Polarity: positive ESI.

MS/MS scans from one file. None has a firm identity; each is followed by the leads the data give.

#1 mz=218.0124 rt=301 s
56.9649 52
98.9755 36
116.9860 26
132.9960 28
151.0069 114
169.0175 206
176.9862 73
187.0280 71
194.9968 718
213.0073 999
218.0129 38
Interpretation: Likely metal adduct ion. Confidence 0.81.

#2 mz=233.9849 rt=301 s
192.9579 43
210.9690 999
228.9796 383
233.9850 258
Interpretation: Likely inorganic or metal-containing ion. Confidence 0.80.

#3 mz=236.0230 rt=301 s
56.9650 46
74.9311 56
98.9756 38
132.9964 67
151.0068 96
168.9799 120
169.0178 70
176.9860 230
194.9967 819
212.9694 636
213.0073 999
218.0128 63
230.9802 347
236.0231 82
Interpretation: Likely metal adduct ion. Confidence 0.85.

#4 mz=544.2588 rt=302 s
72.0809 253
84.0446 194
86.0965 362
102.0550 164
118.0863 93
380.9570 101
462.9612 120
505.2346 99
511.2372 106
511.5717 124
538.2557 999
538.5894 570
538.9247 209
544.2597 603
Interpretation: Low-mass fragments fit 118.0863 C5H12NO2+, 102.0550 C4H8NO2+, 86.0965 C5H12N+, 84.0446 C4H6NO+, 72.0809 C4H10N+.

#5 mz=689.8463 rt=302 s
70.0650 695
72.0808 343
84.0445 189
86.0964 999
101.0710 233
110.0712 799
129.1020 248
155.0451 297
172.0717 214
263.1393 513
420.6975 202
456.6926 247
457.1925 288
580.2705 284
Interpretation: Low-mass fragments fit 172.0717 C6H10N3O3+, 155.0451 C6H7N2O3+, 129.1020 C6H13N2O+, 110.0712 C5H8N3+, 101.0710 C4H9N2O+, 86.0964 C5H12N+, 84.0445 C4H6NO+, 72.0808 C4H10N+, 70.0650 C4H8N+.

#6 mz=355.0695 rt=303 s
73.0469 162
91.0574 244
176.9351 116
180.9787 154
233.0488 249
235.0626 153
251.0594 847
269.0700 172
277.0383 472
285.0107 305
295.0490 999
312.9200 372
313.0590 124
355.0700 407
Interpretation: Mass differences fit C2H2O to 313.0590, C2H4O2 to 295.0490, C3H2O3 to 269.0700.

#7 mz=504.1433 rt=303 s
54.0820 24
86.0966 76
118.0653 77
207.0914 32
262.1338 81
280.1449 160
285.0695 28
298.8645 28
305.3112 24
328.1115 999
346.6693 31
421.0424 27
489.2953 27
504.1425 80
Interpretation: Formula candidates: C23H26N3O8S+ (73% of fragment height). Mass differences fit C6H8O6 to 328.1115. Low-mass fragments fit 118.0653 C8H8N+, 86.0966 C5H12N+.

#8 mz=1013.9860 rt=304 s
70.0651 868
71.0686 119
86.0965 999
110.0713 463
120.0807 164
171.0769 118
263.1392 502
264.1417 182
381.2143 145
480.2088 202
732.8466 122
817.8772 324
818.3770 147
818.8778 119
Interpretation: Low-mass fragments fit 171.0769 C7H11N2O3+, 120.0807 C8H10N+, 110.0713 C5H8N3+, 86.0965 C5H12N+, 70.0651 C4H8N+.

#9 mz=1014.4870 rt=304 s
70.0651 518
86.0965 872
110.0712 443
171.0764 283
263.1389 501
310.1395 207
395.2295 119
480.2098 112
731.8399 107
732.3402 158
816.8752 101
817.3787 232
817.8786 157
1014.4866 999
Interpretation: Low-mass fragments fit 171.0764 C7H11N2O3+, 110.0712 C5H8N3+, 86.0965 C5H12N+, 70.0651 C4H8N+.

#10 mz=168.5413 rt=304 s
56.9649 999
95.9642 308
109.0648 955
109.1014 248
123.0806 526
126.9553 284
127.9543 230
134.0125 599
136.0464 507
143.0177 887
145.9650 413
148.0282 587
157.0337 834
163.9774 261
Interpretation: Unknown.

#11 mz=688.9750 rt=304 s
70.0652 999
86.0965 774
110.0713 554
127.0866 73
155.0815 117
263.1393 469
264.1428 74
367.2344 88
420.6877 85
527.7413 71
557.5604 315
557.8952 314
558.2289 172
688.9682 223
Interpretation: Low-mass fragments fit 155.0815 C7H11N2O2+, 127.0866 C6H11N2O+, 110.0713 C5H8N3+, 86.0965 C5H12N+, 70.0652 C4H8N+.

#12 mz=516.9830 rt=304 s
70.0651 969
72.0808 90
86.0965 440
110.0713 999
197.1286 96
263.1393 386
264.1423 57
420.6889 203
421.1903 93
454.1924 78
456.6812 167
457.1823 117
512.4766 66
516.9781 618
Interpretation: Low-mass fragments fit 110.0713 C5H8N3+, 86.0965 C5H12N+, 72.0808 C4H10N+, 70.0651 C4H8N+.

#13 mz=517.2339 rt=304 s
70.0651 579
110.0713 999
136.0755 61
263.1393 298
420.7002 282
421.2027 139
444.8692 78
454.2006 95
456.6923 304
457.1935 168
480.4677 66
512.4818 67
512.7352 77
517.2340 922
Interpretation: Low-mass fragments fit 136.0755 C8H10NO+, 110.0713 C5H8N3+, 70.0651 C4H8N+.

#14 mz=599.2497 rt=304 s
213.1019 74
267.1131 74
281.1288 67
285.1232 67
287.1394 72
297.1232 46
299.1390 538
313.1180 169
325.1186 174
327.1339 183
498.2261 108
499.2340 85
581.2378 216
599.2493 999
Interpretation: Likely formula C33H34N4O7 ([M+H]+, ion C33H35N4O7+). Likely class: Tetrapyrroles and derivatives. Confidence 0.83.
Peaks:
213.1019 = C13H13N2O+
267.1131 = C16H15N2O2+
281.1288 = C17H17N2O2+
285.1232 = C16H17N2O3+
287.1394 = C16H19N2O3+
297.1232 = C17H17N2O3+
299.1390 = C17H19N2O3+
313.1180 = C17H17N2O4+
325.1186 = C18H17N2O4+
327.1339 = C18H19N2O4+
498.2261 = C29H30N4O4+•
499.2340 = C29H31N4O4+
599.2493 = precursor

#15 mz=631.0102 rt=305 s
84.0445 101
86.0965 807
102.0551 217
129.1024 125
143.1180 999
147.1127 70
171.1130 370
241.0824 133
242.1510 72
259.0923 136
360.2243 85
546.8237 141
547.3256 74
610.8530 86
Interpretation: Low-mass fragments fit 171.1130 C8H15N2O2+, 147.1127 C6H15N2O2+, 143.1180 C7H15N2O+, 129.1024 C6H13N2O+, 102.0551 C4H8NO2+, 86.0965 C5H12N+, 84.0445 C4H6NO+.
